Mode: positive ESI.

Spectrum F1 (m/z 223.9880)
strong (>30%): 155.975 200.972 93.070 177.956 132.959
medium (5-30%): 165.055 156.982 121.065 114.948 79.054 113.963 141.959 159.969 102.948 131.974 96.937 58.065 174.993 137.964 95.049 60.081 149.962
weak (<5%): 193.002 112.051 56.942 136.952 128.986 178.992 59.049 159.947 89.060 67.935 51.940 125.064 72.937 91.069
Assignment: Reads as inorganic or metal-containing ion. Confidence 0.80. Elutes at 9.0 min.

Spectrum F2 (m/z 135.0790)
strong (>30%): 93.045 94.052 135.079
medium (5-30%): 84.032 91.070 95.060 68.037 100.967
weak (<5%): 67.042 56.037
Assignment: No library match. No formula scored well. Low-mass fragments fit 95.060 C5H7N2+, 93.045 C5H5N2+. Elutes at 9.6 min.

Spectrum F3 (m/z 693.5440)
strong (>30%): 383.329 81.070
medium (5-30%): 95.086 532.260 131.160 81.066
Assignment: Best ion formula, uncertain: C45H73O5+. Confidence 0.50. Elutes at 9.6 min.
Fragment ions: m/z 81.070 C6H9+; m/z 95.086 C7H11+; m/z 383.329 C27H43O+

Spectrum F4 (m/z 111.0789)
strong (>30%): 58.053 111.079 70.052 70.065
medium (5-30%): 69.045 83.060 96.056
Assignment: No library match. No formula scored well. Low-mass fragments fit 96.056 C4H6N3+, 83.060 C4H7N2+, 70.065 C4H8N+, 69.045 C3H5N2+. Elutes at 10.0 min.

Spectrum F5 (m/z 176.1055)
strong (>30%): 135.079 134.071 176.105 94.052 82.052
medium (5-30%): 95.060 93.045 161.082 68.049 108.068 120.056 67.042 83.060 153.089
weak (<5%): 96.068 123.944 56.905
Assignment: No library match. No formula scored well. Low-mass fragments fit 161.082 C8H9N4+, 134.071 C7H8N3+, 120.056 C6H6N3+, 68.049 C4H6N+. Elutes at 9.3 min.

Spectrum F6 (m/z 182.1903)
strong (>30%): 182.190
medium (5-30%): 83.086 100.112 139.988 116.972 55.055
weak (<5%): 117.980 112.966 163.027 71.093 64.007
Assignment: The ion is C12H24N+. Likely class: Organonitrogen compounds. This scan alone may not settle the call. Confidence 0.98. Elutes at 9.2 min.
Fragment ions: m/z 55.055 C4H7+; m/z 83.086 C6H11+; m/z 100.112 C6H14N+; m/z 182.190 C12H24N+ precursor

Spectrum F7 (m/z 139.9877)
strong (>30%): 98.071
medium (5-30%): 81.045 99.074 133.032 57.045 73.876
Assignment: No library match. No formula scored well. Elutes at 9.9 min.

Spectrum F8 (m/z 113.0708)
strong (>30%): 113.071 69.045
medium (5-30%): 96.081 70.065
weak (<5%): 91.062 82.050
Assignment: Likely OCCn1ccnc1 (C5H8N2O, [M+H]+). Confidence 0.75. Elutes at 9.7 min.
Candidates for C5H8N2O [M+H]+, with the chance of each: OCCn1ccnc1 75%; something else 25%
Fragment ions: m/z 69.045 C3H5N2+; m/z 70.065 C4H8N+; m/z 113.071 C5H9N2O+ precursor

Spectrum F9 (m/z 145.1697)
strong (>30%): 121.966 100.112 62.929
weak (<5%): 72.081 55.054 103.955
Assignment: Ion C8H21N2+, likely [M+H]+ of C8H20N2; structure open. Much of the strong signal is not assigned to this ion. Elutes at 8.8 min.

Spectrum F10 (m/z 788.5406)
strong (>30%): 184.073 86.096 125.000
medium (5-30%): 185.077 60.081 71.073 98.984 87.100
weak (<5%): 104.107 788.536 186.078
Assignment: Probably PS 36:2, C42H78NO10P, as [M+H]+. Confidence 0.84. Elutes at 9.3 min.
Fragment ions: m/z 60.081 C3H10N+; m/z 86.096 C5H12N+; m/z 98.984 H4O4P+; m/z 125.000 C2H6O4P+; m/z 184.073 C5H15NO4P+; m/z 788.536 C42H79NO10P+ precursor

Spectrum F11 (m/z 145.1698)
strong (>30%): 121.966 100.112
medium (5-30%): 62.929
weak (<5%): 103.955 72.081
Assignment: Ion C8H21N2+, likely [M+H]+ of C8H20N2; structure open. Much of the strong signal is not assigned to this ion. Elutes at 9.8 min.

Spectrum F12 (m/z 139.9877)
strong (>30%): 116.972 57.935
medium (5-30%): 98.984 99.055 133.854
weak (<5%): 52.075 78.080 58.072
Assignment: Reads as inorganic or metal-containing ion. This scan alone may not settle the call. Confidence 0.78. Elutes at 9.0 min.

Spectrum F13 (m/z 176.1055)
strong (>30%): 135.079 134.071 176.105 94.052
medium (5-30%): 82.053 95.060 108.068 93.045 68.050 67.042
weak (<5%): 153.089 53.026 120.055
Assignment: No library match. No formula scored well. Low-mass fragments fit 134.071 C7H8N3+, 68.050 C4H6N+. Elutes at 9.7 min.

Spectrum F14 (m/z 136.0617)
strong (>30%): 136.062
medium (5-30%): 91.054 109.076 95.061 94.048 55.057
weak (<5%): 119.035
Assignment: The ion is C5H6N5+. Elutes at 9.7 min.

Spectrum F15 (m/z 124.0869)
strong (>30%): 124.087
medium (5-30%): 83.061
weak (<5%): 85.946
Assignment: The ion is C6H10N3+. This scan alone may not settle the call. Confidence 0.97. Elutes at 9.1 min.
Fragment ions: m/z 83.061 C4H7N2+; m/z 124.087 C6H10N3+ precursor

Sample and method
Organism: Mus musculus
Instrument: Q Exactive
Sample: material: liver; extract: 70% methanol
Dataset: BAAT knockout mouse metabolome
